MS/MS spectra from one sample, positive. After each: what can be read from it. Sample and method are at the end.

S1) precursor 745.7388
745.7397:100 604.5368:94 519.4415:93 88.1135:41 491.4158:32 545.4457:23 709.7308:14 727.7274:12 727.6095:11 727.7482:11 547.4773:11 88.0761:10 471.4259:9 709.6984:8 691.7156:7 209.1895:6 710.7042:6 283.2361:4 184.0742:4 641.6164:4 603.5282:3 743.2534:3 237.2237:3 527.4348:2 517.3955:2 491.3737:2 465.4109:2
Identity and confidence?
Neutral losses: H2O to 727.7274. Fragments with one fitting formula: 88.0761 C4H10NO+. Eluted at 9.3 min.

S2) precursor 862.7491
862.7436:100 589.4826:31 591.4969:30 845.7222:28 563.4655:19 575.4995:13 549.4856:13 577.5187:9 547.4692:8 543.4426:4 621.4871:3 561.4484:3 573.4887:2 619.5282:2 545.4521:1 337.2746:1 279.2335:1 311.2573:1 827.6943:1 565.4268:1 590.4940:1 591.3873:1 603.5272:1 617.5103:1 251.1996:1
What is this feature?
C53H100NO7+; most likely C53H96O7 as [M+NH4]+. No structure assigned. Eluted at 9.3 min.
Peak formulas, by exact mass: 862.7436: C53H100NO7+ (precursor); 845.7222: C53H97O7+ loss of NH3; 619.5282: C39H71O5+; 591.4969: C37H67O5+; 589.4826: C37H65O5+; 577.5187: C37H69O4+; 575.4995: C37H67O4+; 573.4887: C37H65O4+; 563.4655: C35H63O5+; 561.4484: C35H61O5+; 549.4856: C35H65O4+; 547.4692: C35H63O4+

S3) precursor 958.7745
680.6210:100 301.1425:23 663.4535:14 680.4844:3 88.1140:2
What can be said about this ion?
Tentative composition C56H105NNaO9+. This ion alone may not settle the call. Eluted at 9.3 min.
Peak formulas, by exact mass: 680.6210: C42H82NO5+

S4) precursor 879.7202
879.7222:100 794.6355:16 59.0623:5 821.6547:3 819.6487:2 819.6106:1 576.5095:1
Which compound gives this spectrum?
Tentative composition C55H95N2O6+. This ion alone may not settle the call. Eluted at 9.4 min.

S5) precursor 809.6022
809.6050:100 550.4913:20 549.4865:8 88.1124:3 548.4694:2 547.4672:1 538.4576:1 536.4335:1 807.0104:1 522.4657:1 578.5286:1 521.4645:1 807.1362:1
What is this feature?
Tentative composition C49H86KO6+. This ion alone may not settle the call. Eluted at 9.5 min.
Peak formulas, by exact mass: 809.6050: C49H86KO6+ (precursor); 549.4865: C35H65O4+; 548.4694: C37H65K+•

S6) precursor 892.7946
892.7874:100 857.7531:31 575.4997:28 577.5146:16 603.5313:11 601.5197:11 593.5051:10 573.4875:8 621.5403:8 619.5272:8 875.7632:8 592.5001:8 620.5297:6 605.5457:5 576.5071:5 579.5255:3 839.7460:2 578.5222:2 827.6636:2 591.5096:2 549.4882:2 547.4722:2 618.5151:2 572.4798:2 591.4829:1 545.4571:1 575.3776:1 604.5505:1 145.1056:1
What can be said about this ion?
Neutral losses: NH3 to 875.7632, H2O + NH3 to 857.7531. Eluted at 9.5 min.

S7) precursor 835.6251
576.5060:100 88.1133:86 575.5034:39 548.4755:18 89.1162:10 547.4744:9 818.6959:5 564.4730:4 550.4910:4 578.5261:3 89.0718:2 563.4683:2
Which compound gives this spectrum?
Tentative composition C51H88KO6+. This ion alone may not settle the call. Eluted at 9.5 min.
Peak formulas, by exact mass: 576.5060: C39H69K+•; 575.5034: C37H67O4+; 547.4744: C35H63O4+

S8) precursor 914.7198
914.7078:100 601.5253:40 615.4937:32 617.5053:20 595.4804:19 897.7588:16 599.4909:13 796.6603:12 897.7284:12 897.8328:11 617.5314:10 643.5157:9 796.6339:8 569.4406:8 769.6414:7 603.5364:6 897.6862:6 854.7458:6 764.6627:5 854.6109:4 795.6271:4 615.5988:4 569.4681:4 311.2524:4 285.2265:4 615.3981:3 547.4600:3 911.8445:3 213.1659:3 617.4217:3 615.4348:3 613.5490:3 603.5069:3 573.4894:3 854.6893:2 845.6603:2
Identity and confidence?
Tentative composition C59H96NO6+. Class: Glycerolipids. Eluted at 9.5 min.
Peak formulas, by exact mass: 845.6603: C55H89O6+ loss of C4H7N; 796.6603: C54H86NO3+ loss of C5H10O3; 796.6339: C57H82NO+ loss of C2H14O5; 795.6271: C54H83O4+ loss of C5H13NO2; 764.6627: C51H88O4+•; 643.5157: C40H69NO5+•; 617.5314: C43H69O2+; 617.4217: C40H57O5+; 615.4937: C39H67O5+; 599.4909: C38H65NO4+•; 595.4804: C35H65NO6+•; 569.4681: C41H61O+; 569.4406: C36H59NO4+•

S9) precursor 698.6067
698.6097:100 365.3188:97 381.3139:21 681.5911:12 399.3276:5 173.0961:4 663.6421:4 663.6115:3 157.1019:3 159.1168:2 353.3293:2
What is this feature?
C45H80NO4+; most likely C45H76O4 as [M+NH4]+. No structure assigned. Class: Steroids and steroid derivatives. Eluted at 9.5 min.
Peak formulas, by exact mass: 698.6097: C45H80NO4+ (precursor); 399.3276: C27H43O2+; 381.3139: C27H41O+; 365.3188: C27H41+
Ranked candidates for C45H76O4 [M+NH4]+: CCCCCCCCC=CCCCCCCCC(=O)OC1CCC2(C)C3CCC4(C)C(C(C)CCCC(C)C)CCC4C34C=CC2(C1)OO4 (in silico): 14%; CCCCCC=CCC=CCCCCCCCC(=O)OC1CCC2(C)C(=CC(OO)C3C2CCC2(C)C(C(C)CCCC(C)C)CCC32)C1: 6%; none of these: 80%

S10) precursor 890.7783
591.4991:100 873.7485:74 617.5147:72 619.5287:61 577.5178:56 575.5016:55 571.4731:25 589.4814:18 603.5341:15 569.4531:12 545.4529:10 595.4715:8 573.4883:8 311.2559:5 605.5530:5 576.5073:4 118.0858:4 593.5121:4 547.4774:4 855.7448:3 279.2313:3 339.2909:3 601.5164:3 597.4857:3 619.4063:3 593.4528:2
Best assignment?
Tentative composition C55H104NO7+. Eluted at 9.6 min.
Peak formulas, by exact mass: 873.7485: C55H101O7+ loss of NH3; 619.5287: C39H71O5+; 617.5147: C39H69O5+; 605.5530: C39H73O4+; 603.5341: C39H71O4+; 591.4991: C37H67O5+; 589.4814: C37H65O5+; 577.5178: C37H69O4+; 575.5016: C37H67O4+; 573.4883: C37H65O4+; 545.4529: C35H61O4+; 311.2559: C19H35O3+

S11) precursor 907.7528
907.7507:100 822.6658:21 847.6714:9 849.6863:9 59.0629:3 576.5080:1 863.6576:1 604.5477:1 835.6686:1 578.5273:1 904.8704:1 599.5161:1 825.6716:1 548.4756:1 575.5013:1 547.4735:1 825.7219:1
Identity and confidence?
Tentative composition C57H99N2O6+. This ion alone may not settle the call. Eluted at 9.7 min.

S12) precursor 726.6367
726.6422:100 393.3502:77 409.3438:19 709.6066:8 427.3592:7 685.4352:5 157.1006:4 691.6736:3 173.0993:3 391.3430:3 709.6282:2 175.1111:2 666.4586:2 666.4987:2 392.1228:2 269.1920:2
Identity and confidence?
Neutral losses: NH3 to 709.6066. Fragments with one fitting formula: 157.1006 C12H13+. Eluted at 9.8 min.

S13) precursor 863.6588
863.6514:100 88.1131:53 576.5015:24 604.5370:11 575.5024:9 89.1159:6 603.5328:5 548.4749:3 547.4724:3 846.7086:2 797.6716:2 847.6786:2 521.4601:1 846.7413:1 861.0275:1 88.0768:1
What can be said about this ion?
Tentative composition C53H92KO6+. This ion alone may not settle the call. Eluted at 9.8 min.

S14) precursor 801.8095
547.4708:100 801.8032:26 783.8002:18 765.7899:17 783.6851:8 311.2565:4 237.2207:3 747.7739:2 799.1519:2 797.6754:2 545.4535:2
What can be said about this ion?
Neutral losses: H2O to 783.8002, 2 H2O to 765.7899. Eluted at 9.8 min.

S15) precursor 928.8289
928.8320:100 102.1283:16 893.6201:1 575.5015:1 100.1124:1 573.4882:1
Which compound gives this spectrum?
Tentative composition C59H110NO6+. Eluted at 10.0 min.
Peak formulas, by exact mass: 928.8320: C59H110NO6+ (precursor); 575.5015: C37H67O4+

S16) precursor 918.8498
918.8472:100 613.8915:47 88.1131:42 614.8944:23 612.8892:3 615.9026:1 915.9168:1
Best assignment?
Tentative composition C58H112NO6+. A better scan would help confirm this. Eluted at 10.4 min.

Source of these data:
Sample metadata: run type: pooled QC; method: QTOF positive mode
Data set: Metabolomics Workbench ST000722 - GNPS - Metabolomics of Diapause in Aedes albopictus
